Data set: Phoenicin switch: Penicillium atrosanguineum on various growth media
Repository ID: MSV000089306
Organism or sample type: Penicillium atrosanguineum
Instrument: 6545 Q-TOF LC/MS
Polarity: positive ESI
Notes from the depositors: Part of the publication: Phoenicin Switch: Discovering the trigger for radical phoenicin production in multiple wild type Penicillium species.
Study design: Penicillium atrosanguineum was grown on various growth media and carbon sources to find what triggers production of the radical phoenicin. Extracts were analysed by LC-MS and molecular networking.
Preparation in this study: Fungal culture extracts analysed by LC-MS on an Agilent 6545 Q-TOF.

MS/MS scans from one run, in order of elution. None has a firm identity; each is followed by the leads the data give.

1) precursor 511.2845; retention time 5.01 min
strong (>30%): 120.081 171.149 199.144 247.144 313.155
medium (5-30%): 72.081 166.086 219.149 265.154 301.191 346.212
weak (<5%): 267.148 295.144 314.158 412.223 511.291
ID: By mass alone: 120.081 C8H10N+, 72.081 C4H10N+. Possible markers: 120.081 (phenylalanine immonium).

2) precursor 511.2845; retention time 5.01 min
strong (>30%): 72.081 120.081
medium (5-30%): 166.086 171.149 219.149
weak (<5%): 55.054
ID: By mass alone: 120.081 C8H10N+, 72.081 C4H10N+. Possible markers: 120.081 (phenylalanine immonium). Ranked ion formulas (unconfirmed): C22H43N2O11+ (100% of fragment height).

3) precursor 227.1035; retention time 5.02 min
strong (>30%): 143.084 [C11H11+ (loss of C4H4O2)] 153.070 [C12H9+ (loss of C3H6O2)] 156.093 [C12H12+•] 165.071 168.093 [C13H12+•] 171.116 [C13H15+ (loss of C2O2)] 184.088 [C13H12O+•] 199.111 [C14H15O+ (loss of CO)] 212.085 227.106 [C15H15O2+ (precursor)]
medium (5-30%): 67.018 [C4H3O+] 69.034 [C4H5O+] 91.053 93.032 [C6H5O+] 119.046 141.069 [C11H9+ (loss of C4H6O2)] 142.078 [C11H10+•] 155.085 [C12H11+ (loss of C3H4O2)] 159.082 167.086 [C13H11+ (loss of C2H4O2)] 171.080 [C12H11O+ (loss of C3H4O)] 182.073 [C13H10O+•] 183.115 184.004 186.063 194.073 [C14H10O+•] 195.074 209.095 [C15H13O+ (loss of H2O)]
ID: Ion C15H15O2+, likely [M+H]+ of C15H14O2; structure open.

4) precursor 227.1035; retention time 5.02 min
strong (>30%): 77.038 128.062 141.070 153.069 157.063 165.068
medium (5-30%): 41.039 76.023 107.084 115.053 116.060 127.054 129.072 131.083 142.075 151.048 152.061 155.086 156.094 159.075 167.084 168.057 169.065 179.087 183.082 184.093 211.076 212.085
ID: By mass alone: 77.038 C6H5+, 41.039 C3H5+. Ranked ion formulas (unconfirmed): C13H16NaO2+ (85% of fragment height).

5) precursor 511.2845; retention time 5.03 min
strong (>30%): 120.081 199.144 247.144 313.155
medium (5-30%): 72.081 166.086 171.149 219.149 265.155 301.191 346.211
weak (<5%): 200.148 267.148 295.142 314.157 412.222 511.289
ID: By mass alone: 120.081 C8H10N+, 72.081 C4H10N+. Possible markers: 120.081 (phenylalanine immonium).

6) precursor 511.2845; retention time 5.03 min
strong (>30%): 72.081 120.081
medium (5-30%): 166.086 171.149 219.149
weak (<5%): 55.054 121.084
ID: By mass alone: 120.081 C8H10N+, 72.081 C4H10N+. Possible markers: 120.081 (phenylalanine immonium). Ranked ion formulas (unconfirmed): C22H43N2O11+ (96% of fragment height).

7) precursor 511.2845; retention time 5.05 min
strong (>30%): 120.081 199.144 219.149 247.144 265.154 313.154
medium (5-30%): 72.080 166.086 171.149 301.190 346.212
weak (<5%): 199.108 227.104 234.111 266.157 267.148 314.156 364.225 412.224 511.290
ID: By mass alone: 120.081 C8H10N+, 72.080 C4H10N+. Possible markers: 120.081 (phenylalanine immonium).

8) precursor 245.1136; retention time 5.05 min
strong (>30%): 55.017 [C3H3O+] 91.053 [C7H7+] 93.069 [C7H9+] 99.044 [C5H7O2+] 121.064 [C8H9O+] 128.061 [C10H8+•] 133.065 [C9H9O+] 143.086 [C11H11+] 155.085 [C12H11+ (loss of CH7NaO3)] 156.092 [C12H12+•] 157.101 [C12H13+ (loss of CH5NaO3)] 158.074 165.069 168.092 [C13H12+•] 171.118 [C13H15+ (loss of H3NaO3)] 183.117 184.088 199.112 212.083 227.103 [C13H16NaO2+ (loss of H2O)]
medium (5-30%): 67.054 [C5H7+] 95.050 [C6H7O+] 105.069 [C8H9+] 107.087 133.100 [C10H13+] 135.081 [C9H11O+] 146.073 [C10H10O+•] 153.069 [C12H9+ (loss of CH9NaO3)]
ID: Ion formula probably C13H18NaO3+.
